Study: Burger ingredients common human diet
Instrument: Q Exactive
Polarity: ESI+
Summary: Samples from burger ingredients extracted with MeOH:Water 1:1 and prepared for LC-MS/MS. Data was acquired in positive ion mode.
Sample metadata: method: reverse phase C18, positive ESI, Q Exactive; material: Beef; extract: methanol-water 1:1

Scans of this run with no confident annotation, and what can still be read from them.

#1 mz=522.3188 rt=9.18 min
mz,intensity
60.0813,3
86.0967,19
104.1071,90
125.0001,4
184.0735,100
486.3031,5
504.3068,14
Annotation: Fragments with one fitting formula: 104.1071 C5H14NO+, 86.0967 C5H12N+. Possible markers: 104.1071 (choline). Formula candidates: C23H50NNaO8P+ (89% of fragment height). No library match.

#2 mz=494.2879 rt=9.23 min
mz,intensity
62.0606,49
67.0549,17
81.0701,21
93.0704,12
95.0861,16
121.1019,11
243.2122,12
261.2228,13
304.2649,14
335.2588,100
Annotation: A weak lead: LPE 18:2;O, C23H44NO8P, [M+H]+. Estimated probability 0.71.
Peak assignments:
  62.0606 C2H8NO+
  67.0549 C5H7+
  81.0701 C6H9+
  93.0704 C7H9+
  95.0861 C7H11+
  121.1019 C9H13+
  304.2649 C20H34NO+ (loss of C3H11O7P)
  335.2588 C21H35O3+ (loss of C2H10NO5P)

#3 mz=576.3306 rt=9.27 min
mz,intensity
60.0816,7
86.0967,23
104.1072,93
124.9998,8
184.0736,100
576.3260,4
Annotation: Ion C28H51NO9P+, likely [M+H]+ of C28H50NO9P; structure open. Likely class: Glycerophospholipids. Estimated probability 0.98.
Peak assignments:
  60.0816 C3H10N+
  86.0967 C5H12N+
  104.1072 C5H14NO+
  124.9998 C2H6O4P+
  184.0736 C5H15NO4P+
  576.3260 C28H51NO9P+ (precursor)

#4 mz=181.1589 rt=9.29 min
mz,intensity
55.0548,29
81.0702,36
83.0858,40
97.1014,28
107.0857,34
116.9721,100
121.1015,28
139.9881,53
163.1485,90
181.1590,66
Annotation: Composition C12H21O+; not identified further. Estimated probability 1.00.
Peak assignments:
  55.0548 C4H7+ (loss of C8H14O)
  81.0702 C6H9+ (loss of C6H12O)
  83.0858 C6H11+ (loss of C6H10O)
  97.1014 C7H13+ (loss of C5H8O)
  107.0857 C8H11+ (loss of C4H10O)
  121.1015 C9H13+ (loss of C3H8O)
  163.1485 C12H19+ (loss of H2O)
  181.1590 C12H21O+ (precursor)

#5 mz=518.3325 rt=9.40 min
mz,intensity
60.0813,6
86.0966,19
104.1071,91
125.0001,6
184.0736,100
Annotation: Fragments with one fitting formula: 104.1071 C5H14NO+, 86.0966 C5H12N+, 60.0813 C3H10N+. Possible markers: 104.1071 (choline). Formula: undetermined. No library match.

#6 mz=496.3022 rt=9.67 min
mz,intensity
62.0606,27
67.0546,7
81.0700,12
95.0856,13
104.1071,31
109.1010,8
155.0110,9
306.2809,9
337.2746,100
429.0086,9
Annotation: Ion C23H47NO8P+, likely [M+H]+ of C23H46NO8P; structure open. Likely class: Glycerophospholipids. Estimated probability 0.89.
Candidates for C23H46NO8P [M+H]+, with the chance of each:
  CCCCCCCCC=CCCCCCCCC(=O)C(OP(=O)(O)OCCN)C(CO)OO: 0.05
  something else: 0.95
Peak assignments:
  62.0606 C2H8NO+
  67.0546 C5H7+
  81.0700 C6H9+
  95.0856 C7H11+
  104.1071 C5H14NO+
  109.1010 C8H13+
  155.0110 C3H8O5P+
  337.2746 C21H37O3+ (loss of C2H10NO5P)

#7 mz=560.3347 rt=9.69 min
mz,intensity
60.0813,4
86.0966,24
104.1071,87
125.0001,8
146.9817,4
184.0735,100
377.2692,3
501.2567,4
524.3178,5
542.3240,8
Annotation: Best ion formula, uncertain: C26H52NNaO8P+. Likely class: Glycerophospholipids. Another ion of the same compound would help confirm this. Estimated probability 0.90.
Peak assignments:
  86.0966 C5H12N+
  104.1071 C5H14NO+
  146.9817 C2H5NaO4P+
  542.3240 C26H50NNaO7P+ (loss of H2O)

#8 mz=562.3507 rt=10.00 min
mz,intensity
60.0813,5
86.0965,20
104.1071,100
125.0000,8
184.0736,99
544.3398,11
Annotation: Probably PC 20:2, C28H52NO8P, as [M+H]+. Estimated probability 0.83.
Peak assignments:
  60.0813 C3H10N+
  86.0965 C5H12N+
  104.1071 C5H14NO+
  125.0000 C2H6O4P+
  184.0736 C5H15NO4P+
  544.3398 C28H51NO7P+ (loss of H2O)

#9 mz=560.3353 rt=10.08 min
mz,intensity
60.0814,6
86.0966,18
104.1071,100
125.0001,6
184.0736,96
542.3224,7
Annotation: Ion C28H51NO8P+, likely [M+H]+ of C28H50NO8P; structure open. Likely class: Glycerophospholipids. Estimated probability 0.97.
Peak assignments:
  60.0814 C3H10N+
  86.0966 C5H12N+
  104.1071 C5H14NO+
  125.0001 C2H6O4P+
  184.0736 C5H15NO4P+

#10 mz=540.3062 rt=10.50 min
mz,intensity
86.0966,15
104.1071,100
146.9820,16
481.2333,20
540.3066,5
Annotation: Ion C26H48NNaO7P+, likely [M+Na]+ of C26H48NO7P; structure open. Estimated probability 0.97.
Peak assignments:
  86.0966 C5H12N+
  104.1071 C5H14NO+
  146.9820 C2H5NaO4P+
  481.2333 C23H39NaO7P+ (loss of C3H9N)
  540.3066 C26H48NNaO7P+ (precursor)

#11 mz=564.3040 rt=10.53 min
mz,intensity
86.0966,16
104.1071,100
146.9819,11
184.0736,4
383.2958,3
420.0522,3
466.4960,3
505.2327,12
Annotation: A weak lead: LPC 20:5, C28H48NO7P, [M+Na]+. Estimated probability 0.66.
Peak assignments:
  86.0966 C5H12N+
  104.1071 C5H14NO+
  146.9819 C2H5NaO4P+
  505.2327 C25H39NaO7P+ (loss of C3H9N)

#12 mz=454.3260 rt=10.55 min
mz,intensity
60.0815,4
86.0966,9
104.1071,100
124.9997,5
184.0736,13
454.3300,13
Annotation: Fragments with one fitting formula: 104.1071 C5H14NO+, 86.0966 C5H12N+. Possible markers: 104.1071 (choline). Formula: undetermined. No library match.

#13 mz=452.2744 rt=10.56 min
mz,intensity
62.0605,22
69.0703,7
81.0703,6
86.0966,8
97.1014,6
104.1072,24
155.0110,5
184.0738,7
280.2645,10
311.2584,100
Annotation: Fragments with one fitting formula: 104.1072 C5H14NO+, 97.1014 C7H13+, 86.0966 C5H12N+, 81.0703 C6H9+, 69.0703 C5H9+, 62.0605 C2H8NO+. Possible markers: 104.1072 (choline). Formula: undetermined. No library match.

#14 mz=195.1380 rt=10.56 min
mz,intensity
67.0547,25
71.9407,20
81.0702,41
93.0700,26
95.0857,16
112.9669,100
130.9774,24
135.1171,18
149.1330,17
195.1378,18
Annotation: Composition C12H19O2+; not identified further. Estimated probability 1.00.
Peak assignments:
  67.0547 C5H7+ (loss of C7H12O2)
  81.0702 C6H9+ (loss of C6H10O2)
  93.0700 C7H9+ (loss of C5H10O2)
  95.0857 C7H11+ (loss of C5H8O2)
  135.1171 C10H15+ (loss of C2H4O2)
  149.1330 C11H17+ (loss of CH2O2)
  195.1378 C12H19O2+ (precursor)

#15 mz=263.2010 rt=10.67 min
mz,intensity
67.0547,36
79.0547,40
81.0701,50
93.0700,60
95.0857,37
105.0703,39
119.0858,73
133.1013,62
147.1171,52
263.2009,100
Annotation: A weak lead: FA 17:3;O, C17H28O3, [M+H-H2O]+. Estimated probability 0.68.
Peak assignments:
  67.0547 C5H7+ (loss of C12H20O2)
  79.0547 C6H7+ (loss of C11H20O2)
  81.0701 C6H9+ (loss of C11H18O2)
  93.0700 C7H9+ (loss of C10H18O2)
  95.0857 C7H11+ (loss of C10H16O2)
  105.0703 C8H9+ (loss of C9H18O2)
  119.0858 C9H11+ (loss of C8H16O2)
  133.1013 C10H13+ (loss of C7H14O2)
  147.1171 C11H15+ (loss of C6H12O2)
  263.2009 C17H27O2+ (precursor)

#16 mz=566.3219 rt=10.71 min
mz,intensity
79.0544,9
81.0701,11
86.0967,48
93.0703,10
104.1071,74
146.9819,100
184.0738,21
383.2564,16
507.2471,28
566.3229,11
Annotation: Probably LPC 20:4, C28H50NO7P, as [M+Na]+. Estimated probability 0.80.
Peak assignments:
  79.0544 C6H7+
  81.0701 C6H9+
  86.0967 C5H12N+
  93.0703 C7H9+
  104.1071 C5H14NO+
  146.9819 C2H5NaO4P+
  507.2471 C25H41NaO7P+ (loss of C3H9N)
  566.3229 C28H50NNaO7P+ (precursor)

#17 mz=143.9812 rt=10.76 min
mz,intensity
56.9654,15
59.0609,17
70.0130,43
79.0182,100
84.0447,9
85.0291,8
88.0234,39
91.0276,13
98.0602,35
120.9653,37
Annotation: Formula: undetermined. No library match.

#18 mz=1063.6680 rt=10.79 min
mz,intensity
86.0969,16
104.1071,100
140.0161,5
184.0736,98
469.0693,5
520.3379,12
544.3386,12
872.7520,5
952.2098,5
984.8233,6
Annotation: Fragments with one fitting formula: 104.1071 C5H14NO+, 86.0969 C5H12N+. Possible markers: 104.1071 (choline). Formula: undetermined. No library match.

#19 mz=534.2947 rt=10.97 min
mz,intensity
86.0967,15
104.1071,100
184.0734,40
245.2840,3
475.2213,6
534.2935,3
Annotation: A weak lead: LPC 16:0, C24H50NO7P, [M+K]+. Estimated probability 0.55.
Peak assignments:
  86.0967 C5H12N+
  104.1071 C5H14NO+
  475.2213 C21H41KO7P+ (loss of C3H9N)
  534.2935 C24H50KNO7P+ (precursor)

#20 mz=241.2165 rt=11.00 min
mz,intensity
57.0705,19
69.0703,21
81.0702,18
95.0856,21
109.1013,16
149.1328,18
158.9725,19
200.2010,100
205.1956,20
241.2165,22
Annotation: Composition C15H29O2+; not identified further. Estimated probability 1.00.
Peak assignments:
  57.0705 C4H9+ (loss of C11H20O2)
  69.0703 C5H9+ (loss of C10H20O2)
  81.0702 C6H9+ (loss of C9H20O2)
  95.0856 C7H11+ (loss of C8H18O2)
  109.1013 C8H13+ (loss of C7H16O2)
  205.1956 C15H25+ (loss of 2 H2O)
  241.2165 C15H29O2+ (precursor)

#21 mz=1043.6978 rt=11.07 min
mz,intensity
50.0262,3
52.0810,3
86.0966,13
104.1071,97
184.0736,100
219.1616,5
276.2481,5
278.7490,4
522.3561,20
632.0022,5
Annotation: Fragments with one fitting formula: 104.1071 C5H14NO+, 86.0966 C5H12N+. Possible markers: 104.1071 (choline). Formula: undetermined. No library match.

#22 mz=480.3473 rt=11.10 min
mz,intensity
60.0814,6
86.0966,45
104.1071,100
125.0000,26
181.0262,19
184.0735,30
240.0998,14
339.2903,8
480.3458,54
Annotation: Best ion formula, uncertain: C24H51NO6P+. This scan alone may not settle the call. Estimated probability 0.61.
Peak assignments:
  60.0814 C3H10N+
  86.0966 C5H12N+
  104.1071 C5H14NO+
  125.0000 C2H6O4P+
  181.0262 C5H10O5P+
  184.0735 C5H15NO4P+
  240.0998 C8H19NO5P+
  339.2903 C21H39O3+ (loss of C3H12NO3P)
  480.3458 C24H51NO6P+ (precursor)

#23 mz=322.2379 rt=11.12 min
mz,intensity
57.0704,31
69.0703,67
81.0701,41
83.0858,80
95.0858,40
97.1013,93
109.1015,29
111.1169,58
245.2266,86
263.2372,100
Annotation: Best ion formula, uncertain: C19H32NO3+. This scan alone may not settle the call. Estimated probability 0.74.
Peak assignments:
  57.0704 C4H9+
  69.0703 C5H9+
  81.0701 C6H9+
  83.0858 C6H11+
  95.0858 C7H11+
  97.1013 C7H13+
  109.1015 C8H13+
  111.1169 C8H15+
  245.2266 C18H29+ (loss of CH3NO3)
  263.2372 C18H31O+ (loss of CHNO2)

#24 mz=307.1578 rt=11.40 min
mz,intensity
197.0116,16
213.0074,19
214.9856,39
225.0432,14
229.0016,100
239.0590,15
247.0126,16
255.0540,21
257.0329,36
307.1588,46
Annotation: Formula: undetermined. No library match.

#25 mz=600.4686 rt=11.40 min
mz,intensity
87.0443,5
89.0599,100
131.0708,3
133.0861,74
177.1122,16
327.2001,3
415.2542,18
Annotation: Likely Polidocanol, CCCCCCCCCCCCOCCOCCOCCOCCOCCOCCOCCOCCOCCO or a close isomer (C30H62O10, [M+NH4]+). Estimated probability 0.72.
Candidates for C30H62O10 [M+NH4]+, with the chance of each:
  Polidocanol, CCCCCCCCCCCCOCCOCCOCCOCCOCCOCCOCCOCCOCCO: 0.72
  something else: 0.28
Peak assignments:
  87.0443 C4H7O2+
  89.0599 C4H9O2+
  133.0861 C6H13O3+
  177.1122 C8H17O4+
  415.2542 C18H39O10+ (loss of C12H27N)

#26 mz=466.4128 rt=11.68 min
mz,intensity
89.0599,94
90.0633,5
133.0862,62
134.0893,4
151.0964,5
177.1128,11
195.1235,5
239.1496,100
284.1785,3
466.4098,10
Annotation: Ion C25H56NO6+, likely [M+NH4]+ of C25H52O6; structure open. Estimated probability 0.89.
Candidates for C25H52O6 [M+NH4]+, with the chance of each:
  CCCCCCCCCCCCCCCOCCOCCOCCOCCOCCO: 0.29
  CCCCCCCCCCCCCC(C)OCCOCCOCCOCCOCCO (in silico): 0.06
  something else: 0.65
Peak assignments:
  151.0964 C6H15O4+
  195.1235 C8H19O5+
  239.1496 C10H23O6+
  466.4098 C25H56NO6+ (precursor)

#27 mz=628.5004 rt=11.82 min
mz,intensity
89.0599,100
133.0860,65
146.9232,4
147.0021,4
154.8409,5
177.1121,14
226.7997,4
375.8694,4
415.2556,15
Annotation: [M+NH4]+ of C32H66O10; a weak lead is CCCCCCCCCCCCCCOCCOCCOCCOCCOCCOCCOCCOCCOCCO or something close to it. Estimated probability 0.66.
Candidates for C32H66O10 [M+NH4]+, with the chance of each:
  CCCCCCCCCCCCCCOCCOCCOCCOCCOCCOCCOCCOCCOCCO: 0.66
  something else: 0.34
Peak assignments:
  89.0599 C4H9O2+
  133.0860 C6H13O3+
  177.1121 C8H17O4+
  415.2556 C18H39O10+

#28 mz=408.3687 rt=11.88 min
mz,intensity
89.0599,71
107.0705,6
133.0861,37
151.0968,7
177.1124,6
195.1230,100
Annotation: [M+NH4]+ of C22H46O5; a weak lead is 2-[2-[2-(2-tetradecoxyethoxy)ethoxy]ethoxy]ethanol, CCCCCCCCCCCCCCOCCOCCOCCOCCO or something close to it. Likely class: Organooxygen compounds. Estimated probability 0.64.
Candidates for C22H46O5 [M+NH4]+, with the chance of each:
  2-[2-[2-(2-tetradecoxyethoxy)ethoxy]ethoxy]ethanol, CCCCCCCCCCCCCCOCCOCCOCCOCCO: 0.64
  something else: 0.36
Peak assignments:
  107.0705 C4H11O3+
  151.0968 C6H15O4+
  195.1230 C8H19O5+

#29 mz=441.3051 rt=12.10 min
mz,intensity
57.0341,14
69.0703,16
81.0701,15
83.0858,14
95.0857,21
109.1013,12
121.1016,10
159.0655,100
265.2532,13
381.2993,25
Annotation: Fragments with one fitting formula: 159.0655 C7H11O4+, 121.1016 C9H13+, 109.1013 C8H13+, 95.0857 C7H11+, 83.0858 C6H11+, 81.0701 C6H9+, 69.0703 C5H9+, 57.0341 C3H5O+. Formula candidates: C21H45O9+ (83% of fragment height). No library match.

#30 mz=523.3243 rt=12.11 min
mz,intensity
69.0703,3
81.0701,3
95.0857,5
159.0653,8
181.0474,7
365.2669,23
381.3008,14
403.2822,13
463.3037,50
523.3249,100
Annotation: Ion C27H48NaO8+, likely [M+Na]+ of C27H48O8; structure open. Estimated probability 0.98.
Candidates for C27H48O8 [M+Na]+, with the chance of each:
  2,3-diacetyloxypropyl 12-acetyloxyoctadecanoate, CCCCCCC(CCCCCCCCCCC(=O)OCC(COC(C)=O)OC(C)=O)OC(C)=O: 0.30
  1,3-diacetyloxypropan-2-yl 12-acetyloxyoctadecanoate, CCCCCCC(CCCCCCCCCCC(=O)OC(COC(C)=O)COC(C)=O)OC(C)=O: 0.13
  CCCCCCCC(CCCCCCCCCC(=O)OCC(COC(C)=O)OC(C)=O)OC(C)=O: 0.10
  2,3-diacetyloxypropyl 10-acetyloxyoctadecanoate, CCCCCCCCC(CCCCCCCCC(=O)OCC(COC(C)=O)OC(C)=O)OC(C)=O: 0.05
  2,3-diacetyloxypropyl 3-acetyloxyoctadecanoate, CCCCCCCCCCCCCCCC(CC(=O)OCC(COC(C)=O)OC(C)=O)OC(C)=O: 0.04
  something else: 0.38
Peak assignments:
  69.0703 C5H9+
  81.0701 C6H9+
  95.0857 C7H11+
  159.0653 C7H11O4+
  181.0474 C7H10NaO4+
  365.2669 C20H38NaO4+ (loss of C7H10O4)
  381.3008 C23H41O4+ (loss of C4H7NaO4)
  403.2822 C23H40NaO4+ (loss of C4H8O4)
  463.3037 C25H44NaO6+ (loss of C2H4O2)
  523.3249 C27H48NaO8+ (precursor)

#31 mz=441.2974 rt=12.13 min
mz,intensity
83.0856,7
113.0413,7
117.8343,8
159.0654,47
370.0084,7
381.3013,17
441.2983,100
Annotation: [M+Na]+ of C26H42O4; a weak lead is Diisononyl phthalate, CC(C)CCCCCCOC(=O)c1ccccc1C(=O)OCCCCCCC(C)C or something close to it. Likely class: Benzene and substituted derivatives. Another ion of the same compound would help confirm this. Estimated probability 0.54.
Peak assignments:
  83.0856 C6H11+
  159.0654 C7H11O4+
  381.3013 C23H41O4+ (loss of C3HNa)
  441.2983 C26H42NaO4+ (precursor)

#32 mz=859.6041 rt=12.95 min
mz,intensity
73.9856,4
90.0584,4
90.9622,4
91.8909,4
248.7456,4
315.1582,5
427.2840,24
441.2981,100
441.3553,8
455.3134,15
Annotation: Best ion formula, uncertain: C52H84NaO8+. Estimated probability 0.80.
Peak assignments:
  315.1582 C17H24NaO4+
  441.2981 C26H42NaO4+
  441.3553 C24H50NaO5+
  455.3134 C27H44NaO4+

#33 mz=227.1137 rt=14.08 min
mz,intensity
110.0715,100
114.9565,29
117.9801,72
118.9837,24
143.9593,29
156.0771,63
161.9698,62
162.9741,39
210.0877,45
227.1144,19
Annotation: Likely Carnosine, NCCC(=O)NC(Cc1cnc[nH]1)C(=O)O (C9H14N4O3, [M+H]+). Some main peaks are unassigned, so the spectrum may be mixed.

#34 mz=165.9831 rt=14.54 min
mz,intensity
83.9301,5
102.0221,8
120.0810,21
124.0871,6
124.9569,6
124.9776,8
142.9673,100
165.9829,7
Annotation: Reads as iron adduct ion (FeC5H6N2O+). Estimated probability 0.97.

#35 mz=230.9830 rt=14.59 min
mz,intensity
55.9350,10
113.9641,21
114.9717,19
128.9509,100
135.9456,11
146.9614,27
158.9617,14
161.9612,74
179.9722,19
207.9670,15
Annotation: Reads as inorganic or metal-containing ion. Estimated probability 0.80.
